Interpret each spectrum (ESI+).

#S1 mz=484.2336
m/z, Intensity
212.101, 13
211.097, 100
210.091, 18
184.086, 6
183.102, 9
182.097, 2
[M+H]+ of C28H29N5O3; a weak lead is CN(C(=O)Oc1cccc(-c2ccc(N3CCOCC3)cc2)c1)C1(c2ccnc(C#N)n2)CCCC1 or something close to it. Elutes at 5.7 min.
Peaks:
  211.097 C12H11N4+
  210.091 C14H12NO+
  184.086 C11H10N3+
  183.102 C10H15O3+

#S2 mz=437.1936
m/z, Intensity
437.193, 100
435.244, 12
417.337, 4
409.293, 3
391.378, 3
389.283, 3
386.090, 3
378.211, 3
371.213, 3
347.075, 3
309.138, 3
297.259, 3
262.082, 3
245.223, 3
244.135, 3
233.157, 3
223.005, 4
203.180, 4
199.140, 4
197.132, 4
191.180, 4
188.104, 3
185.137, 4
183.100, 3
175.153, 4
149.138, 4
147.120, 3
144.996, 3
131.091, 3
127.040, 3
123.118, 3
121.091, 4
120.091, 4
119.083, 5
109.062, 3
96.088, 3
Ion formula probably C24H30NaO6+. Elutes at 5.8 min.

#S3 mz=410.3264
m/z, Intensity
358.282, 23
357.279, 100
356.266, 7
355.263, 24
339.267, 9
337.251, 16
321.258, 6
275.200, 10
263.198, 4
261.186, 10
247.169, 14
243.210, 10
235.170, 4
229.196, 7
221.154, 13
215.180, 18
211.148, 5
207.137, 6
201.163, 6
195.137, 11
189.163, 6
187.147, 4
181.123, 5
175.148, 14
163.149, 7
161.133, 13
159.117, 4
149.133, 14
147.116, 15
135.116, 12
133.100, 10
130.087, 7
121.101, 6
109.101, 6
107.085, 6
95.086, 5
Likely ChenoDeoxyCholic acid, CC(CCC(=O)O)C1CCC2C3C(O)CC4CC(O)CCC4(C)C3CCC12C or a close isomer (C24H40O4, [M+NH4]+). Class: Steroids and steroid derivatives. Elutes at 6.0 min.
Possible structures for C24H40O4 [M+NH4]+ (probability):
  Deoxycholic acid, CC(CCC(=O)O)C1CCC2C3CCC4CC(O)CCC4(C)C3CC(O)C12C: 0.30
  ChenoDeoxyCholic acid, CC(CCC(=O)O)C1CCC2C3C(O)CC4CC(O)CCC4(C)C3CCC12C: 0.09
  Hyodeoxycholic acid, CC(CCC(=O)O)C1CCC2C3CC(O)C4CC(O)CCC4(C)C3CCC12C: 0.09
  CC(CCC(=O)O)C1CCC2C3CCC4CC(O)CCC4(C)C3C(O)CC12C: 0.05
  something else: 0.47
Peaks:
  357.279 C24H37O2+ (2 H2O + NH3 lost)
  339.267 C24H35O+ (H9NO3 lost)
  321.258 C24H33+ (H11NO4 lost)
  221.154 C14H21O2+
  215.180 C16H23+
  211.148 C16H19+
  207.137 C13H19O2+
  201.163 C15H21+
  195.137 C12H19O2+
  189.163 C14H21+
  187.147 C14H19+
  181.123 C11H17O2+
  175.148 C13H19+
  163.149 C12H19+
  161.133 C12H17+
  159.117 C12H15+
  149.133 C11H17+
  147.116 C11H15+
  133.100 C10H13+
  121.101 C9H13+
  109.101 C8H13+
  107.085 C8H11+
  95.086 C7H11+

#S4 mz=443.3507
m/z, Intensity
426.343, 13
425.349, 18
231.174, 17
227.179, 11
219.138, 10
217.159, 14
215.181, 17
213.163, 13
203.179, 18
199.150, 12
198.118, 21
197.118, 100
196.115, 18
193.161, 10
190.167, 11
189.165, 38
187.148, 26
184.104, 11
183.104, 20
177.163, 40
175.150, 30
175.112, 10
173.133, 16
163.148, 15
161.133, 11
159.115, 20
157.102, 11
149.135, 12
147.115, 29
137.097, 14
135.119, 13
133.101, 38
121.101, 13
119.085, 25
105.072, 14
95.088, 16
The ion is C29H47O3+. A better scan would help confirm this. Elutes at 6.1 min.
Peaks:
  231.174 C16H23O+
  227.179 C17H23+
  219.138 C14H19O2+
  217.159 C15H21O+
  213.163 C16H21+
  203.179 C15H23+
  197.118 C11H17O3+
  187.148 C14H19+
  177.163 C13H21+
  175.112 C12H15O+
  173.133 C13H17+
  163.148 C12H19+
  157.102 C12H13+
  137.097 C9H13O+
  133.101 C10H13+
  121.101 C9H13+
  119.085 C9H11+

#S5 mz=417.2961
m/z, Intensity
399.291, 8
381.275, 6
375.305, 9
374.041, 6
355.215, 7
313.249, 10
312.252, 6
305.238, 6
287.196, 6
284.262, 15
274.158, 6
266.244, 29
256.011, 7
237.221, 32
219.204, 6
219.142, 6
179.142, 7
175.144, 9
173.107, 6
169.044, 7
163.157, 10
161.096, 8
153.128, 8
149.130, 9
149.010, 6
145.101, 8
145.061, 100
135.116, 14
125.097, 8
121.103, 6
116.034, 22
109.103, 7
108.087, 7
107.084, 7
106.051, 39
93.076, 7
Ion C21H41N2O6+, likely [M+H]+ of C21H40N2O6; structure open. Class: Carboxylic acids and derivatives. A better scan would help confirm this. Elutes at 6.2 min.
Possible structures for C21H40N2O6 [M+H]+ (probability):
  CCCCCCCCCCCCCC(O)CC(=O)NCC(=O)NC(CO)C(=O)O (in silico): 0.12
  CC(C)CCCCCCCCCCC(O)CC(=O)NCC(=O)NC(CO)C(=O)O (in silico): 0.05
  something else: 0.83
Peaks:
  381.275 C21H37N2O4+ (2 H2O lost)
  313.249 C17H33N2O3+
  312.252 C18H34NO3+
  287.196 C14H27N2O4+
  237.221 C16H29O+
  179.142 C12H19O+
  175.144 C8H19N2O2+
  173.107 C11H13N2+
  161.096 C11H13O+
  153.128 C10H17O+
  145.101 C11H13+
  145.061 C5H9N2O3+
  135.116 C10H15+
  116.034 C4H6NO3+
  106.051 C3H8NO3+

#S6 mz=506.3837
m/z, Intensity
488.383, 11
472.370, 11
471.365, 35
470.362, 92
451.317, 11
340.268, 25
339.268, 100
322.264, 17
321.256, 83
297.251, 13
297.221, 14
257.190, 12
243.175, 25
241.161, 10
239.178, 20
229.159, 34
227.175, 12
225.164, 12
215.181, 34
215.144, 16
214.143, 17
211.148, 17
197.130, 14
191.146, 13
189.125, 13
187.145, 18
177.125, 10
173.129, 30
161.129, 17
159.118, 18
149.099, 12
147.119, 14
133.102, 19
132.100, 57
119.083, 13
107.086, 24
The ion is C30H52NO5+. A better scan would help confirm this. Much of the strong signal is not assigned to this ion. Elutes at 6.2 min.

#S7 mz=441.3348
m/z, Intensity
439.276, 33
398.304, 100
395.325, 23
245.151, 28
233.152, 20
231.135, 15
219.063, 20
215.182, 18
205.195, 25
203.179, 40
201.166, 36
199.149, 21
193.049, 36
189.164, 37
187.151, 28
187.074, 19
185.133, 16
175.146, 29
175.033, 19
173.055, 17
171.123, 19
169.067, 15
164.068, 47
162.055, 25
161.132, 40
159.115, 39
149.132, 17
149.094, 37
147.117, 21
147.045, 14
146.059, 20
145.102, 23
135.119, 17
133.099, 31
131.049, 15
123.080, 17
The ion is C29H45O3+. A better scan would help confirm this. Much of the strong signal is not assigned to this ion. Elutes at 6.2 min.

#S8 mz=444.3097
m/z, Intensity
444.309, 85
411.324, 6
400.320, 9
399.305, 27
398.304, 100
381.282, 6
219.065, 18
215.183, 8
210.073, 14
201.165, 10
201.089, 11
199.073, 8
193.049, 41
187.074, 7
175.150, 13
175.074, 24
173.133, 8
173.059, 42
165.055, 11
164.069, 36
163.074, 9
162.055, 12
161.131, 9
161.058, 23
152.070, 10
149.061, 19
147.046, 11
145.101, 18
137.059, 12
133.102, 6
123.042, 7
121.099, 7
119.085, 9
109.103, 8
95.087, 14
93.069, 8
Ion formula probably C27H42NO4+. A better scan would help confirm this. Elutes at 6.2 min.
Peaks:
  444.309 precursor
  400.320 C26H42NO2+ (CO2 lost)
  398.304 C26H40NO2+ (CH2O2 lost)
  219.065 C12H11O4+
  193.049 C10H9O4+
  187.074 C12H11O2+
  173.133 C13H17+
  173.059 C11H9O2+
  165.055 C9H9O3+
  162.055 C9H8NO2+
  161.058 C10H9O2+
  152.070 C8H10NO2+
  145.101 C11H13+
  137.059 C8H9O2+
  119.085 C9H11+
  93.069 C7H9+

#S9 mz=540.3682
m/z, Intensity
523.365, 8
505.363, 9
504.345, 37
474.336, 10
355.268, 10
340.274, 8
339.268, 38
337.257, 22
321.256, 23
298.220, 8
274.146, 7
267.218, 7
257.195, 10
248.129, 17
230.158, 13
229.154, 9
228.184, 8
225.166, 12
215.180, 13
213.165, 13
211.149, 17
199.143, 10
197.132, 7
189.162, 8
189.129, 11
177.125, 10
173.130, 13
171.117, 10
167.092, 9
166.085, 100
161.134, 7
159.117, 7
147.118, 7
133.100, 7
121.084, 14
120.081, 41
The ion is C33H50NO5+. A better scan would help confirm this. Elutes at 6.3 min.

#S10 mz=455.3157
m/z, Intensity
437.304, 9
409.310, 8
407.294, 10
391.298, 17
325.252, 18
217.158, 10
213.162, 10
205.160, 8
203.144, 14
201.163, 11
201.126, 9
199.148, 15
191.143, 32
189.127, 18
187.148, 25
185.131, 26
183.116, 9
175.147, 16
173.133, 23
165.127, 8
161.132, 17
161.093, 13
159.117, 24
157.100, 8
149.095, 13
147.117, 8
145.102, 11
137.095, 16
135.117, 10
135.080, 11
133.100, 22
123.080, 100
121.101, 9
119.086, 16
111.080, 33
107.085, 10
Ion C29H43O4+, likely [M+H]+ of C29H42O4; structure open. Elutes at 6.3 min.
Peaks:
  437.304 C29H41O3+ (H2O lost)
  409.310 C28H41O2+ (CH2O2 lost)
  407.294 C28H39O2+ (CH4O2 lost)
  391.298 C28H39O+ (CH2O2 + H2O lost)
  325.252 C23H33O+
  217.158 C15H21O+
  203.144 C14H19O+
  201.163 C15H21+
  199.148 C15H19+
  191.143 C13H19O+
  189.127 C13H17O+
  187.148 C14H19+
  185.131 C14H17+
  183.116 C14H15+
  173.133 C13H17+
  165.127 C11H17O+
  161.132 C12H17+
  159.117 C12H15+
  157.100 C12H13+
  149.095 C10H13O+
  147.117 C11H15+
  135.117 C10H15+
  135.080 C9H11O+
  133.100 C10H13+
  123.080 C8H11O+
  121.101 C9H13+
  119.086 C9H11+
  111.080 C7H11O+
  107.085 C8H11+

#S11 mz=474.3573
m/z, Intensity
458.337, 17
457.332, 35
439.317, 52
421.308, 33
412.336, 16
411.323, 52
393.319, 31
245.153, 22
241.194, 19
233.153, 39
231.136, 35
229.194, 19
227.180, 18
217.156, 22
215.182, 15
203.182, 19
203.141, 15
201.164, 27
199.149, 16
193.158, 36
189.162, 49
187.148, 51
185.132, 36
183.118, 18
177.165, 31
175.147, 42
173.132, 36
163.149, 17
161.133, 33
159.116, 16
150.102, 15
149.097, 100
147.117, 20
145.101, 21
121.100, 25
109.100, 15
Ion C29H48NO4+, likely [M+NH4]+ of C29H44O4; structure open. Elutes at 6.4 min.
Possible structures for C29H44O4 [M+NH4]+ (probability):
  CC(C)=CCCC1=C2C(CC3(C)C2CC(O)C2C4(C)CCC(O)C(C)C4CCC23C)OC1=O: 0.06
  30-Norhederagenin, C=C1CCC2(C(=O)O)CCC3(C)C(=CCC4C5(C)CCC(O)C(C)(CO)C5CCC43C)C2C1: 0.03
  CC1CCCC2(C(=O)O)CCC3(C)C(=CCC4C5(C)CC(=O)C(O)C(C)(C)C5CCC43C)C12: 0.03
  something else: 0.88
Peaks:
  457.332 C29H45O4+ (NH3 lost)
  421.308 C29H41O2+ (2 H2O + NH3 lost)
  411.323 C28H43O2+ (CH5NO2 lost)
  245.153 C16H21O2+
  241.194 C18H25+
  233.153 C15H21O2+
  229.194 C17H25+
  227.180 C17H23+
  201.164 C15H21+
  193.158 C13H21O+
  189.162 C14H21+
  187.148 C14H19+
  185.132 C14H17+
  175.147 C13H19+
  173.132 C13H17+
  163.149 C12H19+
  161.133 C12H17+
  147.117 C11H15+
  145.101 C11H13+
  121.100 C9H13+

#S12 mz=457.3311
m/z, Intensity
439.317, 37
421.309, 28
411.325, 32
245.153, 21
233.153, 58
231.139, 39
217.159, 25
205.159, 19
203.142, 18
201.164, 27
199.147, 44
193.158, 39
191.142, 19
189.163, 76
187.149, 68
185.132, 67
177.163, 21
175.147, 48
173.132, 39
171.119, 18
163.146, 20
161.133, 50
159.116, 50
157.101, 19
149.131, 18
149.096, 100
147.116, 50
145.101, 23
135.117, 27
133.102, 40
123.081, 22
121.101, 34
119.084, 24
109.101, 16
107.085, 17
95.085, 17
Ion C29H45O4+, likely [M+H]+ of C29H44O4; structure open. Elutes at 6.4 min.
Possible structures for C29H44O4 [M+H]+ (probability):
  30-Norhederagenin, C=C1CCC2(C(=O)O)CCC3(C)C(=CCC4C5(C)CCC(O)C(C)(CO)C5CCC43C)C2C1: 0.11
  CC(C)=CCCC1=C2C(CC3(C)C2CC(O)C2C4(C)CCC(O)C(C)C4CCC23C)OC1=O: 0.04
  something else: 0.85
Peaks:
  421.309 C29H41O2+ (2 H2O lost)
  411.325 C28H43O2+ (CH2O2 lost)
  245.153 C16H21O2+
  233.153 C15H21O2+
  231.139 C15H19O2+
  217.159 C15H21O+
  205.159 C14H21O+
  203.142 C14H19O+
  201.164 C15H21+
  199.147 C15H19+
  193.158 C13H21O+
  191.142 C13H19O+
  189.163 C14H21+
  185.132 C14H17+
  177.163 C13H21+
  175.147 C13H19+
  173.132 C13H17+
  161.133 C12H17+
  159.116 C12H15+
  157.101 C12H13+
  149.131 C11H17+
  149.096 C10H13O+
  147.116 C11H15+
  145.101 C11H13+
  135.117 C10H15+
  133.102 C10H13+
  121.101 C9H13+
  109.101 C8H13+
  107.085 C8H11+
  95.085 C7H11+

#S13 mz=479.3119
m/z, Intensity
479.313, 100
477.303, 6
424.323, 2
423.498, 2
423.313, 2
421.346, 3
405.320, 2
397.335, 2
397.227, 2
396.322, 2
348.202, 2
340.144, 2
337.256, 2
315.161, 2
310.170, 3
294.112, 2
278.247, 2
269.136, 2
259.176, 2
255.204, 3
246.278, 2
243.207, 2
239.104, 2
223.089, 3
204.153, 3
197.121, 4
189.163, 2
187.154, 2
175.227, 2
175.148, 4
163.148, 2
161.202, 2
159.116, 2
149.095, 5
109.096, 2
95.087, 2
Ion formula probably C29H44NaO4+. A better scan would help confirm this. Elutes at 6.4 min.

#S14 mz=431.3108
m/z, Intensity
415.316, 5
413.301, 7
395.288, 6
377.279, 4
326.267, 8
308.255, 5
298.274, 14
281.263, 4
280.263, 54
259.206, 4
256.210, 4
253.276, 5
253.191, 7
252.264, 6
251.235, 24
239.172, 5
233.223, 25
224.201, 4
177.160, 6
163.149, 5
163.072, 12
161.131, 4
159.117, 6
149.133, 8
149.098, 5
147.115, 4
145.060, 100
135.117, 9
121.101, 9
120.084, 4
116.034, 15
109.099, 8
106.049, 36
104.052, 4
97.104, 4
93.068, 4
[M+H]+ of C22H42N2O6; a weak lead is N-3-hydroxy-13-methyl-hexadecanoyl glycyl-serine, CC(C)CCCCCCCCCCCC(O)CC(=O)NCC(=O)NC(CO)C(=O)O or something close to it. Class: Carboxylic acids and derivatives. Elutes at 6.5 min.
Possible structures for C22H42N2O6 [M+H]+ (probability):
  N-3-hydroxy-13-methyl-hexadecanoyl glycyl-serine, CC(C)CCCCCCCCCCCC(O)CC(=O)NCC(=O)NC(CO)C(=O)O: 0.63
  CCCCCCCCCCCCCCC(O)CC(=O)NCC(=O)NC(CO)C(=O)O (in silico): 0.04
  something else: 0.33
Peaks:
  413.301 C22H41N2O5+ (H2O lost)
  395.288 C22H39N2O4+ (2 H2O lost)
  298.274 C18H36NO2+
  280.263 C18H34NO+
  253.191 C14H25N2O2+
  251.235 C17H31O+
  224.201 C14H26NO+
  177.160 C8H21N2O2+
  163.149 C12H19+
  159.117 C12H15+
  145.060 C5H9N2O3+
  135.117 C10H15+
  121.101 C9H13+
  116.034 C4H6NO3+
  106.049 C3H8NO3+

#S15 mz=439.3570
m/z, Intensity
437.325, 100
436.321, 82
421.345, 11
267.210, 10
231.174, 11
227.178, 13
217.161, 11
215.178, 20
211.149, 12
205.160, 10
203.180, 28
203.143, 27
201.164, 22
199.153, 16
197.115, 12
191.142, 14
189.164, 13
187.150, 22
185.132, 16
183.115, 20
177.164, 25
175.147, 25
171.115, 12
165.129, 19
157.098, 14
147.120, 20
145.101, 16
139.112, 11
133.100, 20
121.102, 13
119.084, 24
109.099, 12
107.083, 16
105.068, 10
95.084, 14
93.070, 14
The ion is C30H47O2+. Elutes at 6.6 min.

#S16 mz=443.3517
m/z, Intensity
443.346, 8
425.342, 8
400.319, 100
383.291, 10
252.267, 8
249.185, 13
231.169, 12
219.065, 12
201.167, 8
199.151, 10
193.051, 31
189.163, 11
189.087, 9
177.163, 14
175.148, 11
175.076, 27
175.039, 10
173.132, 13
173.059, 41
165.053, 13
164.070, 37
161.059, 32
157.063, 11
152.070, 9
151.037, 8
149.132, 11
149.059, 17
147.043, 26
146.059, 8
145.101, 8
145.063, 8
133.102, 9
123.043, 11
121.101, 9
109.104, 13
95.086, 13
The ion is C29H47O3+. A better scan would help confirm this. Elutes at 6.6 min.
Peaks:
  443.346 precursor
  425.342 C29H45O2+ (H2O lost)
  249.185 C16H25O2+
  189.163 C14H21+
  177.163 C13H21+
  175.148 C13H19+
  175.076 C11H11O2+
  175.039 C10H7O3+
  173.132 C13H17+
  173.059 C11H9O2+
  165.053 C9H9O3+
  161.059 C10H9O2+
  149.132 C11H17+
  149.059 C9H9O2+
  147.043 C9H7O2+
  145.101 C11H13+
  123.043 C7H7O2+
  121.101 C9H13+
  95.086 C7H11+

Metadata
Organism or sample type: Mus musculus
MS platform: impact
Study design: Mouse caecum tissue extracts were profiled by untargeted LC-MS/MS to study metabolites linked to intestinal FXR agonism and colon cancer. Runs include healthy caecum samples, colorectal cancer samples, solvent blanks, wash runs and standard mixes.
Health: healthy
Method: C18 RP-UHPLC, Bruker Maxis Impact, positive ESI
Extract: methanol-water (1:1)
Material: caecum tissue
Project: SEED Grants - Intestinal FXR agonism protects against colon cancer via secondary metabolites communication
Tags: SEED Grants, Mouse, GNPS, Metabolomics
